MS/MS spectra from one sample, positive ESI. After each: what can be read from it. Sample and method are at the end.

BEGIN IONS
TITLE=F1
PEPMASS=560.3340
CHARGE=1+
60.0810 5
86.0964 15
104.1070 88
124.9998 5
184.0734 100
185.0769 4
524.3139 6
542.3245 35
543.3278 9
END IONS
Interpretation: Likely formula C28H50NO8P ([M+H]+, ion C28H51NO8P+). Likely class: Glycerophospholipids. Estimated probability 0.97. Retention 5.6 min.
Peak formulas, by exact mass: 542.3245 = C28H49NO7P+ (H2O lost); 524.3139 = C28H47NO6P+ (2 H2O lost); 184.0734 = C5H15NO4P+; 124.9998 = C2H6O4P+; 104.1070 = C5H14NO+; 86.0964 = C5H12N+; 60.0810 = C3H10N+

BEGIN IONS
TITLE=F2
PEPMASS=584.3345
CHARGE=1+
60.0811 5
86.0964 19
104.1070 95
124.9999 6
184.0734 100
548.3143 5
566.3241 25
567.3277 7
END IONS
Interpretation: Tentatively the lipid LPC 22:6;O (C30H50NO8P, [M+H]+). Estimated probability 0.59. Retention 5.7 min.
Peak formulas, by exact mass: 566.3241 = C30H49NO7P+ (H2O lost); 548.3143 = C30H47NO6P+ (2 H2O lost); 184.0734 = C5H15NO4P+; 124.9999 = C2H6O4P+; 104.1070 = C5H14NO+; 86.0964 = C5H12N+; 60.0811 = C3H10N+

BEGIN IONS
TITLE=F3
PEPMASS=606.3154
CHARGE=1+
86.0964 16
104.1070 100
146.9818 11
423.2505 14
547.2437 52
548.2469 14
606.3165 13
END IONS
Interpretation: Tentatively the lipid PC 22:5 (C30H50NO8P, [M+Na]+). Estimated probability 0.52. Retention 5.7 min.
Peak formulas, by exact mass: 606.3165 = C30H50NNaO8P+ precursor; 547.2437 = C27H41NaO8P+ (C3H9N lost); 146.9818 = C2H5NaO4P+; 104.1070 = C5H14NO+; 86.0964 = C5H12N+

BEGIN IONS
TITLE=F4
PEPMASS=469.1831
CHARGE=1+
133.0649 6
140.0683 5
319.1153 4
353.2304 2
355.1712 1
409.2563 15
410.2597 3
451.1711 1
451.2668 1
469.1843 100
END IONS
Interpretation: Tentative composition C24H30NaO8+. Retention 5.7 min.

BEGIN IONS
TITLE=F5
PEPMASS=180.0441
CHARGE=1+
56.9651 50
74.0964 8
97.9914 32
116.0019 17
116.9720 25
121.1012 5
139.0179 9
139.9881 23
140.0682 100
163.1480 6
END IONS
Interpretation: No confident formula. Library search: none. Retention 5.7 min.

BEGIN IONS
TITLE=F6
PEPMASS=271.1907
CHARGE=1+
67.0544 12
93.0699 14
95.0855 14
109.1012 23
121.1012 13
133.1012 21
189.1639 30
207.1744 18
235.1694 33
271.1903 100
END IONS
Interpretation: Likely formula C15H26O4 ([M+H]+, ion C15H27O4+). Likely class: Fatty Acyls. Estimated probability 0.85. Retention 5.7 min.
Peak formulas, by exact mass: 271.1903 = C15H27O4+ precursor; 235.1694 = C15H23O2+ (2 H2O lost); 207.1744 = C14H23O+ (CH2O2 + H2O lost); 189.1639 = C14H21+ (CH6O4 lost); 133.1012 = C10H13+; 121.1012 = C9H13+; 109.1012 = C8H13+; 95.0855 = C7H11+; 93.0699 = C7H9+; 67.0544 = C5H7+

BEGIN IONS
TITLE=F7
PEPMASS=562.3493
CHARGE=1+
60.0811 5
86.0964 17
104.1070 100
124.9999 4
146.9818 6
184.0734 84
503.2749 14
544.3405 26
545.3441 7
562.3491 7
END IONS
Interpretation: Likely the lipid PC 20:2 (C28H52NO8P, [M+H]+). Estimated probability 0.81. Retention 5.7 min.
Peak formulas, by exact mass: 562.3491 = C28H53NO8P+ precursor; 544.3405 = C28H51NO7P+ (H2O lost); 503.2749 = C25H44O8P+ (C3H9N lost); 184.0734 = C5H15NO4P+; 124.9999 = C2H6O4P+; 104.1070 = C5H14NO+; 86.0964 = C5H12N+; 60.0811 = C3H10N+

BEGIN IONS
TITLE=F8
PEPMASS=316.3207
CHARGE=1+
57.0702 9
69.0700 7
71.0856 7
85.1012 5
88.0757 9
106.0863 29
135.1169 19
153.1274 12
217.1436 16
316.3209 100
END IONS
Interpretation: Composition C19H42NO2+; not identified further. This scan alone may not settle the call. Estimated probability 0.95. Retention 5.9 min.
Peak formulas, by exact mass: 316.3209 = C19H42NO2+ precursor; 153.1274 = C10H17O+; 135.1169 = C10H15+; 85.1012 = C6H13+; 71.0856 = C5H11+; 69.0700 = C5H9+; 57.0702 = C4H9+

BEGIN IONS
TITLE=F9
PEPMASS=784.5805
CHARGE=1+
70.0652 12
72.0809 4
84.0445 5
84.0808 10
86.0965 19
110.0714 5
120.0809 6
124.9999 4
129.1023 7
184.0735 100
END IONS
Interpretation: Small ions: 129.1023 C6H13N2O+, 120.0809 C8H10N+, 110.0714 C5H8N3+, 86.0965 C5H12N+, 84.0808 C5H10N+, 84.0445 C4H6NO+, 70.0652 C4H8N+. No confident formula. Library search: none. Retention 5.9 min.

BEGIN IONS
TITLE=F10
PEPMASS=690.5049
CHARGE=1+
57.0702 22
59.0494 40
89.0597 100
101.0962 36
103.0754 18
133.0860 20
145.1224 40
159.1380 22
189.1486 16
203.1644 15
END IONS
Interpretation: Small ions: 159.1380 C9H19O2+, 145.1224 C8H17O2+, 133.0860 C6H13O3+, 103.0754 C5H11O2+, 101.0962 C6H13O+, 89.0597 C4H9O2+, 59.0494 C3H7O+, 57.0702 C4H9+. Possible markers: 133.0860 (polyethylene glycol unit), 89.0597 (polyethylene glycol unit). Ranked ion formulas (unconfirmed): C37H73NO8P+, score 0.33. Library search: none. Retention 5.9 min.

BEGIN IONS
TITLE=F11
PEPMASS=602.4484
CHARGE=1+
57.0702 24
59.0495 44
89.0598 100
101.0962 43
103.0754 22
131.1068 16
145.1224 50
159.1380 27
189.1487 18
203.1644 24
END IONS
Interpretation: Likely formula C29H60O11 ([M+NH4]+, ion C29H64NO11+). Likely class: Organooxygen compounds. Estimated probability 0.89. Retention 6.0 min.
Peak formulas, by exact mass: 203.1644 = C11H23O3+; 189.1487 = C10H21O3+; 159.1380 = C9H19O2+; 145.1224 = C8H17O2+; 131.1068 = C7H15O2+; 103.0754 = C5H11O2+; 101.0962 = C6H13O+; 89.0598 = C4H9O2+; 59.0495 = C3H7O+; 57.0702 = C4H9+

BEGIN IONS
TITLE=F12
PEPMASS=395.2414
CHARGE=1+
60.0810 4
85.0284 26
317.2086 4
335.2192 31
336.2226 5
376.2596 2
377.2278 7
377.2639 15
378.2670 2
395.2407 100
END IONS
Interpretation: Likely formula C20H36O6 ([M+Na]+, ion C20H36NaO6+). This scan alone may not settle the call. Estimated probability 0.86. Retention 6.0 min.
Peak formulas, by exact mass: 395.2407 = C20H36NaO6+ precursor; 335.2192 = C18H32NaO4+ (C2H4O2 lost); 317.2086 = C18H30NaO3+ (C2H6O3 lost); 85.0284 = C4H5O2+

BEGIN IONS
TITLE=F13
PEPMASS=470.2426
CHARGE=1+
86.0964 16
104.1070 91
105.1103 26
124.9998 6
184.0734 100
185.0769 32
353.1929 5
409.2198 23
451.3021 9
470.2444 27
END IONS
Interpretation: Small ions: 104.1070 C5H14NO+, 86.0964 C5H12N+. Possible markers: 104.1070 (choline). No confident formula. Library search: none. Retention 6.0 min.

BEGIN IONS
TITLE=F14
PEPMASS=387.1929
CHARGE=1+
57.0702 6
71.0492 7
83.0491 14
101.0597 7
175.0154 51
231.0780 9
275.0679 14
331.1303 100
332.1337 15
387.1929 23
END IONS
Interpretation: Mass differences fit C4H8 to 331.1303. Ranked ion formulas (unconfirmed): C19H32O6P+, score 0.52; C24H28NaO3+, score 0.09. Under C19H32O6P+: main product ions: 331.1303 C15H24O6P+, 275.0679 C11H16O6P+, 231.0780 C10H16O4P+, 175.0154 C6H8O4P+, 101.0597 C5H9O2+, 83.0491 C5H7O+, 71.0492 C4H7O+, 57.0702 C4H9+. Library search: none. Retention 6.0 min.

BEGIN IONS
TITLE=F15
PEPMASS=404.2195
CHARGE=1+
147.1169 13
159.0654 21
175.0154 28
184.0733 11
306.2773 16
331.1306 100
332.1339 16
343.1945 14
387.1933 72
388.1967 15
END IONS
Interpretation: Mass differences fit NH3 to 387.1933. Small ions: 159.0654 C7H11O4+, 147.1169 C11H15+. Ranked ion formulas (unconfirmed): C24H31NNaO3+, score 0.19. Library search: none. Retention 6.0 min.

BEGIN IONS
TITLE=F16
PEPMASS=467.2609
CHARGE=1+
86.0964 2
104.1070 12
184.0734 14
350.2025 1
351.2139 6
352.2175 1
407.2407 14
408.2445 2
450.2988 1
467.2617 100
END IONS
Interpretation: Mass differences fit C2H4O2 to 407.2407. Small ions: 104.1070 C5H14NO+, 86.0964 C5H12N+. Possible markers: 104.1070 (choline). No confident formula. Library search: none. Retention 6.0 min.

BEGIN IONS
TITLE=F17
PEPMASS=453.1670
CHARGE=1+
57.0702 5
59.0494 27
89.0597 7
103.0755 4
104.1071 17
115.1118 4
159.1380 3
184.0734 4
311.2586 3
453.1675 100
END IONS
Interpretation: Small ions: 159.1380 C9H19O2+, 115.1118 C7H15O+, 104.1071 C5H14NO+, 103.0755 C5H11O2+, 89.0597 C4H9O2+, 59.0494 C3H7O+, 57.0702 C4H9+. Possible markers: 104.1071 (choline), 89.0597 (polyethylene glycol unit). Ranked ion formulas (unconfirmed): C19H30N2NaO7S+, score 0.19. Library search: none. Retention 6.1 min.

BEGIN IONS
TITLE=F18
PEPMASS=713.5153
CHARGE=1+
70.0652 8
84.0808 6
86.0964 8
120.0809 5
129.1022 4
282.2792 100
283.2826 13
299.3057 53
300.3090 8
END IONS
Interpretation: Small ions: 86.0964 C5H12N+, 84.0808 C5H10N+, 70.0652 C4H8N+. No confident formula. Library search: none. Retention 6.1 min.

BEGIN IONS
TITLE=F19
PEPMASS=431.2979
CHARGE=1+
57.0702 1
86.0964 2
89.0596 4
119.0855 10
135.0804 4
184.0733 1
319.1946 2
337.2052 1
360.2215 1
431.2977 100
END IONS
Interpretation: Small ions: 135.0804 C9H11O+, 119.0855 C9H11+, 89.0596 C4H9O2+, 86.0964 C5H12N+, 57.0702 C4H9+. Possible markers: 89.0596 (polyethylene glycol unit). No confident formula. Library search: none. Retention 6.1 min.

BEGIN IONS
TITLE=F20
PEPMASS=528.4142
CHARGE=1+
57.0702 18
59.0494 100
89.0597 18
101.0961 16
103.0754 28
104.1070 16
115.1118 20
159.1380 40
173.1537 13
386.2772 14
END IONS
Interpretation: Small ions: 173.1537 C10H21O2+, 159.1380 C9H19O2+, 115.1118 C7H15O+, 104.1070 C5H14NO+, 103.0754 C5H11O2+, 101.0961 C6H13O+, 89.0597 C4H9O2+, 59.0494 C3H7O+, 57.0702 C4H9+. Possible markers: 104.1070 (choline), 89.0597 (polyethylene glycol unit). Ranked ion formulas (unconfirmed): C32H54N3O3+, score 0.37. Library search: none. Retention 6.4 min.

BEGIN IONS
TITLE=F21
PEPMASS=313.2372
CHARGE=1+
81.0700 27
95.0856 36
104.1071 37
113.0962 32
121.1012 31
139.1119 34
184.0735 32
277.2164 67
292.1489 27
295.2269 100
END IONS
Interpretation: Mass differences fit H2O to 295.2269, 2 H2O to 277.2164. Small ions: 139.1119 C9H15O+, 121.1012 C9H13+, 113.0962 C7H13O+, 104.1071 C5H14NO+, 95.0856 C7H11+, 81.0700 C6H9+. Possible markers: 104.1071 (choline). No confident formula. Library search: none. Retention 6.4 min.

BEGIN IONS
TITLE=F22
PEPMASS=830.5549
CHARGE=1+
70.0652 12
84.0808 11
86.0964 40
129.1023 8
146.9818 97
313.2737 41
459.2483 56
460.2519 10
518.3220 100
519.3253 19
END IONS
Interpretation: Tentative composition C42H82NNaO11P+. Estimated probability 0.59. Retention 6.5 min.
Peak formulas, by exact mass: 518.3220 = C24H50NNaO7P+; 459.2483 = C21H41NaO7P+; 313.2737 = C19H37O3+; 146.9818 = C2H5NaO4P+; 86.0964 = C5H12N+; 84.0808 = C5H10N+; 70.0652 = C4H8N+
Structure candidates for C42H82NO11P [M+Na]+, most likely first: CCCCCCCCCCCCCCCC(=O)OCC(COP(=O)([O-])OCC[N+](C)(C)C)OC(=O)CCCCCCCC1OOC(CCCCCCCC)O1 8%; not listed 92%

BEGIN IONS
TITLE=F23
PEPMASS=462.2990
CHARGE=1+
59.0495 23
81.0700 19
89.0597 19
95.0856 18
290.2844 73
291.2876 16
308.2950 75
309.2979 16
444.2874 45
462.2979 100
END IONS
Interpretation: Likely the lipid LPE O-18:3 (C23H44NO6P, [M+H]+). Estimated probability 0.82. Retention 6.5 min.
Peak formulas, by exact mass: 462.2979 = C23H45NO6P+ precursor; 444.2874 = C23H43NO5P+ (H2O lost); 308.2950 = C20H38NO+; 290.2844 = C20H36N+; 95.0856 = C7H11+; 81.0700 = C6H9+; 59.0495 = C3H7O+

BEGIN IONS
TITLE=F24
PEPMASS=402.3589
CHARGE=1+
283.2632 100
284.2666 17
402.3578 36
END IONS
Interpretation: [M]+ of C23H48NO4; probably 2-hexadecanoyloxyethyl-bis(2-hydroxyethyl)-methylazanium, CCCCCCCCCCCCCCCC(=O)OCC[N+](C)(CCO)CCO or a near isomer. Estimated probability 0.70. Retention 6.5 min.
Peak formulas, by exact mass: 402.3578 = C23H48NO4+ precursor; 283.2632 = C18H35O2+
Structure candidates, most likely first: 2-hexadecanoyloxyethyl-bis(2-hydroxyethyl)-methylazanium, CCCCCCCCCCCCCCCC(=O)OCC[N+](C)(CCO)CCO as [M]+ 70%; 2-[2-[2-(methylamino)ethoxy]ethoxy]ethyl hexadecanoate, CCCCCCCCCCCCCCCC(=O)OCCOCCOCCNC as [M+H]+ 5%; not listed 25%

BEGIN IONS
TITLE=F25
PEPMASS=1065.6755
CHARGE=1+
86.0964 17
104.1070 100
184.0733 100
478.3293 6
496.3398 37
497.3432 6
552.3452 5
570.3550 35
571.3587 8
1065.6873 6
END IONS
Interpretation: Small ions: 104.1070 C5H14NO+, 86.0964 C5H12N+. Possible markers: 104.1070 (choline). No confident formula. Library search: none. Retention 6.6 min.

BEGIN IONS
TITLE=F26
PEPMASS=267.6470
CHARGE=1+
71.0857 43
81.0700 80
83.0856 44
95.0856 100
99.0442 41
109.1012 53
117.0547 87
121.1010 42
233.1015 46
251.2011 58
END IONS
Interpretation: No confident formula. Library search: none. Retention 6.6 min.

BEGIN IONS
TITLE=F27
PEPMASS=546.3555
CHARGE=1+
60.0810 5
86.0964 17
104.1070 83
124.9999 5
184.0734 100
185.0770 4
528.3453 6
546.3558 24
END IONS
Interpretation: Likely the lipid LPC 20:3 (C28H52NO7P, [M+H]+). Estimated probability 0.72. Retention 6.6 min.
Peak formulas, by exact mass: 546.3558 = C28H53NO7P+ precursor; 528.3453 = C28H51NO6P+ (H2O lost); 184.0734 = C5H15NO4P+; 124.9999 = C2H6O4P+; 104.1070 = C5H14NO+; 86.0964 = C5H12N+; 60.0810 = C3H10N+

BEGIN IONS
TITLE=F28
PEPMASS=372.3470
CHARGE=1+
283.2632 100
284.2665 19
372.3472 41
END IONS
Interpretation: [M]+ of C22H46NO3; probably 2-hexadecanoyloxyethyl-(2-hydroxyethyl)-dimethylazanium, CCCCCCCCCCCCCCCC(=O)OCC[N+](C)(C)CCO or a near isomer. Estimated probability 0.82. Retention 6.7 min.
Peak formulas, by exact mass: 372.3472 = C22H46NO3+ precursor; 283.2632 = C18H35O2+ (C4H11NO lost)
Structure candidates for C22H46NO3 [M]+, most likely first: 2-hexadecanoyloxyethyl-(2-hydroxyethyl)-dimethylazanium, CCCCCCCCCCCCCCCC(=O)OCC[N+](C)(C)CCO 82%; not listed 18%

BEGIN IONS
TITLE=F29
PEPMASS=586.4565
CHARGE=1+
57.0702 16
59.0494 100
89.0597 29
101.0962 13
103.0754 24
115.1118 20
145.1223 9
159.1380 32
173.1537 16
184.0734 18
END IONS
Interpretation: Small ions: 173.1537 C10H21O2+, 159.1380 C9H19O2+, 145.1223 C8H17O2+, 115.1118 C7H15O+, 103.0754 C5H11O2+, 101.0962 C6H13O+, 89.0597 C4H9O2+, 59.0494 C3H7O+, 57.0702 C4H9+. Possible markers: 89.0597 (polyethylene glycol unit). No confident formula. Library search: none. Retention 6.8 min.

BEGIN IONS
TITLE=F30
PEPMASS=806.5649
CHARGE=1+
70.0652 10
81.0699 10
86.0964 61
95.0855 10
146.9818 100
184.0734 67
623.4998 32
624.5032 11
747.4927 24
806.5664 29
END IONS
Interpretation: Likely formula C44H82NO8P ([M+Na]+, ion C44H82NNaO8P+). Likely class: Glycerophospholipids. Estimated probability 0.82. Retention 6.9 min.
Peak formulas, by exact mass: 806.5664 = C44H82NNaO8P+ precursor; 747.4927 = C41H73NaO8P+ (C3H9N lost); 146.9818 = C2H5NaO4P+; 95.0855 = C7H11+; 86.0964 = C5H12N+; 81.0699 = C6H9+; 70.0652 = C4H8N+

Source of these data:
Species: Baboon
MS platform: Q Exactive
Study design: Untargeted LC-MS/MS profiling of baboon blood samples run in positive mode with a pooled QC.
Preparation in this study: Polar C18 column, positive polarity, Q Exactive Plus, data-dependent MS2.
Sample: material: blood; method: Polar C18, positive polarity, Q Exactive Plus, ddMS2
Data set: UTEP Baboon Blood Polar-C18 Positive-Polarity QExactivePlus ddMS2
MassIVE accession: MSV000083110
